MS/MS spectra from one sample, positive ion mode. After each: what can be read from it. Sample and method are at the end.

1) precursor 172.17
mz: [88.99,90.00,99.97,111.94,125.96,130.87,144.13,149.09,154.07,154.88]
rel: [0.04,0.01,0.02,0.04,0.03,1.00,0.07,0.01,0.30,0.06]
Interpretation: Ion formula probably C10H22NO+. tR 21.8 min. CE 35.

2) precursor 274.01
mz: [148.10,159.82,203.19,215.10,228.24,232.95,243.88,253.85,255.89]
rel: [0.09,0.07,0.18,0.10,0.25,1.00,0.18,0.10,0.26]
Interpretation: Likely inorganic or metal-containing ion. Confidence 0.65. tR 21.9 min. CE 35.

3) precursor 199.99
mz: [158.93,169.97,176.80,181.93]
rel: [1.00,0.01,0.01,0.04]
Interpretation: Likely inorganic or metal-containing ion. Confidence 0.65. tR 22.0 min. CE 35.

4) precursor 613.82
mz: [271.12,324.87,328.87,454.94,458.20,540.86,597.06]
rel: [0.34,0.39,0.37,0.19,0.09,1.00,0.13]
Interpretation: Likely inorganic or metal-containing ion. Confidence 0.65. tR 22.1 min. CE 35.

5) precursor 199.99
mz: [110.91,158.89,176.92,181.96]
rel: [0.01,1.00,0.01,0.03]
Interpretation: Likely inorganic or metal-containing ion. Confidence 0.65. tR 22.1 min. CE 35.

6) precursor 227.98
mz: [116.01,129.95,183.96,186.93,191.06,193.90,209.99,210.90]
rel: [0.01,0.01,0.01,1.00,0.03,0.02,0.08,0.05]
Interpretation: Likely inorganic or metal-containing ion. Confidence 0.65. tR 22.1 min. CE 35.

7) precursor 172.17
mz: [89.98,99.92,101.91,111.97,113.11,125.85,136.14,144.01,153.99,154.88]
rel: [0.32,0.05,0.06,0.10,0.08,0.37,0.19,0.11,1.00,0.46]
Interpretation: Ion formula probably C10H22NO+. The spectrum may be mixed. tR 22.3 min. CE 35.

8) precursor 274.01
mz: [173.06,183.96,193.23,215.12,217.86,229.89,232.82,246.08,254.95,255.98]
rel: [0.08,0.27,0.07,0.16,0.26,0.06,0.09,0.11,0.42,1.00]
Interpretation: Likely inorganic or metal-containing ion. Confidence 0.65. tR 22.4 min. CE 35.

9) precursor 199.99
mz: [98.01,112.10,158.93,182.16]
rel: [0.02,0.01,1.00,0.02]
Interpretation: Likely inorganic or metal-containing ion. Confidence 0.65. tR 22.5 min. CE 35.

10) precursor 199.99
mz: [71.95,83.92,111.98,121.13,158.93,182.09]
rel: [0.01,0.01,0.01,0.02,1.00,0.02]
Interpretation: Likely inorganic or metal-containing ion. Confidence 0.65. The spectrum may be mixed. tR 22.5 min. CE 35.

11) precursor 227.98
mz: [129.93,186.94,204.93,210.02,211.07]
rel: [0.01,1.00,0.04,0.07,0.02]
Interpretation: Likely inorganic or metal-containing ion. Confidence 0.65. tR 22.6 min. CE 35.

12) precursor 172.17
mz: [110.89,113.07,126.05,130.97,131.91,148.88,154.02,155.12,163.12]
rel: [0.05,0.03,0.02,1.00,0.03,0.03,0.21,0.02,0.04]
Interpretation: Ion formula probably C10H22NO+. The spectrum may be mixed. tR 22.8 min. CE 35.

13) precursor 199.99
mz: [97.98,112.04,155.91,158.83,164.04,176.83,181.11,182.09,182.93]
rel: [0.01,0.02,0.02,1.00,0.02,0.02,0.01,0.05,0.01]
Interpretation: Likely inorganic or metal-containing ion. Confidence 0.65. tR 22.9 min. CE 35.

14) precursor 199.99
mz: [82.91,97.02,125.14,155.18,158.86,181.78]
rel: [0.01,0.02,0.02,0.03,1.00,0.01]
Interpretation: Likely inorganic or metal-containing ion. Confidence 0.65. The spectrum may be mixed. tR 22.9 min. CE 35.

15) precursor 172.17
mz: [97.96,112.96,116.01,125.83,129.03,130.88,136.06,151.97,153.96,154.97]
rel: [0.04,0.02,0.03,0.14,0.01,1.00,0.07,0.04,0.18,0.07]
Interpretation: Ion formula probably C10H22NO+. tR 23.2 min. CE 35.

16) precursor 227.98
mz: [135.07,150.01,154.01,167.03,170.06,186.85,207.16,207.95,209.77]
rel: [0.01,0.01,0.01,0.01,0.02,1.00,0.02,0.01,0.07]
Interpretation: Likely inorganic or metal-containing ion. Confidence 0.65. tR 23.3 min. CE 35.

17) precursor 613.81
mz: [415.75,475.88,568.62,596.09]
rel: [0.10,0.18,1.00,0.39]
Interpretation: Likely inorganic or metal-containing ion. Confidence 0.65. The spectrum may be mixed. tR 23.3 min. CE 35.

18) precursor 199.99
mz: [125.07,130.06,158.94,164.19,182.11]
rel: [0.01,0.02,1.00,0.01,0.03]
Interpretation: Likely inorganic or metal-containing ion. Confidence 0.65. tR 23.3 min. CE 35.

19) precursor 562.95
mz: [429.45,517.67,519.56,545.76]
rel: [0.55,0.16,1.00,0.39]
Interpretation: Likely inorganic or metal-containing ion. Confidence 0.65. tR 23.4 min. CE 35.

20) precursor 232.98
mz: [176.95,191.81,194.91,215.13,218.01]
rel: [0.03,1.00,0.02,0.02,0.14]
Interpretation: Likely inorganic or metal-containing ion. This scan alone may not settle the call. Confidence 0.78. tR 23.6 min. CE 35.

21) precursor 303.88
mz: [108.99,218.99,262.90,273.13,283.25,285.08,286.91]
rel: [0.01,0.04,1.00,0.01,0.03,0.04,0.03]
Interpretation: Likely inorganic or metal-containing ion. Confidence 0.65. tR 23.6 min. CE 35.

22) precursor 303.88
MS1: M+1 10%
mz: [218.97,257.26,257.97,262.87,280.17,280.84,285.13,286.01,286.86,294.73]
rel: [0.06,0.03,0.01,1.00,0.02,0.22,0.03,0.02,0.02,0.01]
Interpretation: Likely inorganic or metal-containing ion. Confidence 0.65. tR 23.6 min. CE 35.

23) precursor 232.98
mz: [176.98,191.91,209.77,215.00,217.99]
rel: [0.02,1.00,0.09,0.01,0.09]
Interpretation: Likely inorganic or metal-containing ion. Confidence 0.65. tR 23.6 min. CE 35.

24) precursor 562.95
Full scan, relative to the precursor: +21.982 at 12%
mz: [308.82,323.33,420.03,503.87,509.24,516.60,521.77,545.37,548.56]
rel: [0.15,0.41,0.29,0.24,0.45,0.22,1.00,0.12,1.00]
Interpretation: Likely inorganic or metal-containing ion. Confidence 0.65. tR 23.6 min. CE 35.

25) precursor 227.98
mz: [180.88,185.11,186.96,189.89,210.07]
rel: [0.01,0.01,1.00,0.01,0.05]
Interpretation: Likely inorganic or metal-containing ion. Confidence 0.65. tR 23.7 min. CE 35.

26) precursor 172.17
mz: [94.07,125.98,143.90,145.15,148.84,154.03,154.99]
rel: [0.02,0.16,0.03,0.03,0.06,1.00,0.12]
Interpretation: Ion formula probably C10H22NO+. tR 23.7 min. CE 35.

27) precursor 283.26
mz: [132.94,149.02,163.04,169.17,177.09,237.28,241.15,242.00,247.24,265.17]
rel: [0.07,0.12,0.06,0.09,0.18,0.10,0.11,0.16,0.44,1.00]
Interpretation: Ion formula probably C18H35O2+. This scan alone may not settle the call. tR 23.7 min. CE 35.

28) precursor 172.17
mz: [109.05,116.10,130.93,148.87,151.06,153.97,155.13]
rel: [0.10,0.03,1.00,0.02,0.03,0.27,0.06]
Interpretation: Ion formula probably C10H22NO+. This scan alone may not settle the call. The spectrum may be mixed. tR 23.7 min. CE 35.

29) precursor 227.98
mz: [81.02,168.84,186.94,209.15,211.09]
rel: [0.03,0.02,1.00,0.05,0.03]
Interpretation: Likely inorganic or metal-containing ion. Confidence 0.65. tR 24.1 min. CE 35.

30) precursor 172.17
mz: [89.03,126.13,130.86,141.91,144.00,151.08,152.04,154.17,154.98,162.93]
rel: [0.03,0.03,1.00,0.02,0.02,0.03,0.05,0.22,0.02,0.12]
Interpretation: Ion formula probably C10H22NO+. This scan alone may not settle the call. tR 24.1 min. CE 35.

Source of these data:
Instrument: LTQ-FT (Thermo Fisher Scientific)
Run details: a blank or control run
Dataset: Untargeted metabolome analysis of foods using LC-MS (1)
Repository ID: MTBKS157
